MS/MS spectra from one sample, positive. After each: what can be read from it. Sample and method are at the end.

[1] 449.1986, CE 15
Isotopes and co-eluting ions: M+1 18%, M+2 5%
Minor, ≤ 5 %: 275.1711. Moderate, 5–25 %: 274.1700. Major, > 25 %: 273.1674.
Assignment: Likely formula C18H34O11 ([M+Na]+, ion C18H34NaO11+). Class: Organooxygen compounds. (p = 0.78). Observed at 2.6 min.
Peak assignments: 273.1674: C12H26NaO5+ (C6H8O6 lost)

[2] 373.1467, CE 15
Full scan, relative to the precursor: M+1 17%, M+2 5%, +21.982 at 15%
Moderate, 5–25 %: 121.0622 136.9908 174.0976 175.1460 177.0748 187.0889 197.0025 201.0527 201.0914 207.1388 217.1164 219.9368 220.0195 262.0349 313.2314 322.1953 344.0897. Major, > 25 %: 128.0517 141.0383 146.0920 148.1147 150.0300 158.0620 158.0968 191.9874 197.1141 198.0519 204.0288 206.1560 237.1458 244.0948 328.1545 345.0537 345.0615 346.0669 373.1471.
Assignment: Mass differences fit C6H8O6 to 197.1141. Fragments with one fitting formula: 158.0968 C11H12N+. Observed at 2.8 min.

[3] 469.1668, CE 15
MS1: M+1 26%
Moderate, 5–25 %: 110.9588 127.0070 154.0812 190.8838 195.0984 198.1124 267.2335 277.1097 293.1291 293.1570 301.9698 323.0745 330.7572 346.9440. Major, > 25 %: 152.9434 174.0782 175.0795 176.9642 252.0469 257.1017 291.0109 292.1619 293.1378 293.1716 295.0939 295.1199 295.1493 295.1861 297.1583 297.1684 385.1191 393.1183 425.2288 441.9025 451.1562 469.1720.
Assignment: Mass differences fit H2O to 451.1562, C6H8O6 to 293.1378. Observed at 3.1 min.

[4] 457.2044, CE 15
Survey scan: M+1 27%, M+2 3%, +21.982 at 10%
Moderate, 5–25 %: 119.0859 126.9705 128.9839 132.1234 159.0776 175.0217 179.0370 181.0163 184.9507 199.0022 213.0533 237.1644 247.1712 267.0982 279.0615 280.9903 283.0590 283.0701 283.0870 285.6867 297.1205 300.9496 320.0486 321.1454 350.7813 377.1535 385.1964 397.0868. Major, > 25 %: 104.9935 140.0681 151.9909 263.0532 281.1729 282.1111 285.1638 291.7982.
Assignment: Mass differences fit C6H8O6 to 281.1729. Fragments with one fitting formula: 119.0859 C9H11+. Observed at 4.9 min.

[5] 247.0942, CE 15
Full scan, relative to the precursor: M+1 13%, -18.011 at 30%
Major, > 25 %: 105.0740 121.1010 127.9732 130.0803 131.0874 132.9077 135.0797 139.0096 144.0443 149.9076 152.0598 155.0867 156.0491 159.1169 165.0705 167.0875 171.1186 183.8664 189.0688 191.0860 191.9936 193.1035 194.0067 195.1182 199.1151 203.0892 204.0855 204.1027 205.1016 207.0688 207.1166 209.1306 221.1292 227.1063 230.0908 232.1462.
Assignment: Ion formula probably C14H15O4+. This ion alone may not settle the call. Much of the strong signal is not assigned to this ion. Observed at 6.1 min.

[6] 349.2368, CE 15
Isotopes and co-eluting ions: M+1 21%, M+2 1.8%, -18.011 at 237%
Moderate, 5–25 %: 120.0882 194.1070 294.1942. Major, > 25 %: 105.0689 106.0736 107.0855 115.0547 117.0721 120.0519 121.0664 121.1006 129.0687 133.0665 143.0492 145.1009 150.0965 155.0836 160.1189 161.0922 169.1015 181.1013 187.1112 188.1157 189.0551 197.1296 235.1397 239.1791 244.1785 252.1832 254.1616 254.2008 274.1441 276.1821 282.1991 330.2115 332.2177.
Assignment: Ion formula probably C21H33O4+. Much of the strong signal is not assigned to this ion. Observed at 6.3 min.

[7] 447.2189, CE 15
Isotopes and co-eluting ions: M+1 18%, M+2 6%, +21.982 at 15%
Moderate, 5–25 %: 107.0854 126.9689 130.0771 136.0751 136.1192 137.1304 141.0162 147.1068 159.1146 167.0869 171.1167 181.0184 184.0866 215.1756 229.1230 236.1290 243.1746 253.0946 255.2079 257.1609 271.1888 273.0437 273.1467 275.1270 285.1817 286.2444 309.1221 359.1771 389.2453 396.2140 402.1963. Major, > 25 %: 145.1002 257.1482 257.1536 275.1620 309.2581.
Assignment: Mass differences fit C6H8O6 to 271.1888. Fragments with one fitting formula: 107.0854 C8H11+. Observed at 6.6 min.

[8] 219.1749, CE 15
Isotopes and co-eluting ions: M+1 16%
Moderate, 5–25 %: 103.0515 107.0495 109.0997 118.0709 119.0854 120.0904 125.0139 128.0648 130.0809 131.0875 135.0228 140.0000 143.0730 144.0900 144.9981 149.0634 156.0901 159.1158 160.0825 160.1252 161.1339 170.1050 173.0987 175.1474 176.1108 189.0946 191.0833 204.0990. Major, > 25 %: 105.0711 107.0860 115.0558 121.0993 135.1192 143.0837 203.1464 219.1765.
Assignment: Ion formula probably C15H23O+. Much of the strong signal is not assigned to this ion. Observed at 6.7 min.

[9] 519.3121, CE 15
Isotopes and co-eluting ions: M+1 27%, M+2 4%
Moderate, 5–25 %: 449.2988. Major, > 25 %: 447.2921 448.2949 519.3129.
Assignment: Likely formula C24H48O10 ([M+Na]+, ion C24H48NaO10+). Class: Carboxylic acids and derivatives. This scan alone may not settle the call. (p = 0.79). Observed at 7.1 min.
Chance of each structure for C24H48O10 [M+Na]+: 16% CC(O)COC(C)COC(C)COC(C)COC(C)COC(C)COC(C)COCCC(=O)O; 3% CC(O)COC(C)COC(C)COC(C)COC(C)COC(C)COC(C)COC(C)C(=O)O (in silico); 81% something else

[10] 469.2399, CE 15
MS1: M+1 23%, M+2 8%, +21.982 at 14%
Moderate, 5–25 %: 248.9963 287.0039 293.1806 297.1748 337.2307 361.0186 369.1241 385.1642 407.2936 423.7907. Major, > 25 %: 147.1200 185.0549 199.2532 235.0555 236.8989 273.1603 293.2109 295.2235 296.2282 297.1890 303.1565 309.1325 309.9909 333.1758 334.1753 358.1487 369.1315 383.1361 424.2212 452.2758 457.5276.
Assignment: Mass differences fit CH3NO to 424.2212, C6H8O6 to 293.2109. Observed at 7.6 min.

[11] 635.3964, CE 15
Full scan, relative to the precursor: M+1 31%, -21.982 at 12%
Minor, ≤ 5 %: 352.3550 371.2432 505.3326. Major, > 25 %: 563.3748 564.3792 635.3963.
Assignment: Candidate ion formulas, none certain: C40H51N4O3+ (62% of fragment height). Observed at 7.7 min.

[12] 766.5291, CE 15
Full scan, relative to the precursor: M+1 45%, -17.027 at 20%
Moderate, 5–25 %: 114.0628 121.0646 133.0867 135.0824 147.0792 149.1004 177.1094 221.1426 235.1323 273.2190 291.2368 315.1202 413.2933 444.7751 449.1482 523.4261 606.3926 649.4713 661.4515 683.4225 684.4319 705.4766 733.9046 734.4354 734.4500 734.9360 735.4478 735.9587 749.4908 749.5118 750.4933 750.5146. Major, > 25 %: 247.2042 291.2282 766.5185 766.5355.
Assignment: Ion formula probably C39H76NO13+. This spectrum alone may not be enough to confirm it. Observed at 9.0 min.

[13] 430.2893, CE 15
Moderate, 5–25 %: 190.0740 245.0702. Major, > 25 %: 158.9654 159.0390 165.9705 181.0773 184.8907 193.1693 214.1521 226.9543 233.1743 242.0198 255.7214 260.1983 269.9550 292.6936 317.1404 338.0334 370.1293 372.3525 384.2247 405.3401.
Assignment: Ion formula probably C24H41NNaO4+. This ion alone may not settle the call. Much of the strong signal is not assigned to this ion. The spectrum may be mixed. Observed at 10.5 min.

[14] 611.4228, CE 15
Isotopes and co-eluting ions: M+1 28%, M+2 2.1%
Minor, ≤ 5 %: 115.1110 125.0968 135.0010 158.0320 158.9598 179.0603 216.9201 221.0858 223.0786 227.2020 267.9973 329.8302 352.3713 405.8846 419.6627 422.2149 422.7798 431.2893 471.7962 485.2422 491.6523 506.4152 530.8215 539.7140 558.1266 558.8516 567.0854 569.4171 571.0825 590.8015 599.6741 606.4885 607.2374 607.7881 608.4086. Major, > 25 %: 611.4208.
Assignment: Reads as multiply charged ion. This ion alone may not settle the call. (p = 0.90). Observed at 11.2 min.

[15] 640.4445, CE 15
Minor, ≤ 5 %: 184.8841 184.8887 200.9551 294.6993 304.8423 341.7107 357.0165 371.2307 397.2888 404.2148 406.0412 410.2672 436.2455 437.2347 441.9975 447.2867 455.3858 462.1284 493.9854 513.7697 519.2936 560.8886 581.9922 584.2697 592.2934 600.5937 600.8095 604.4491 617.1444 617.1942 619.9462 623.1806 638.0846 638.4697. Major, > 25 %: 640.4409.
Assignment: Reads as multiply charged ion. This ion alone may not settle the call. (p = 0.90) The spectrum may be mixed. Observed at 11.6 min.

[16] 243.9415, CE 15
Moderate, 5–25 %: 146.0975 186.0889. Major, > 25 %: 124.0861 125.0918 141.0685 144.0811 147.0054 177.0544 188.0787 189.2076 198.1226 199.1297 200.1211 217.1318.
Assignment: Unknown. The spectrum may be mixed. Observed at 13.1 min.

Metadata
MS platform: Waters SYNAPT G2-S
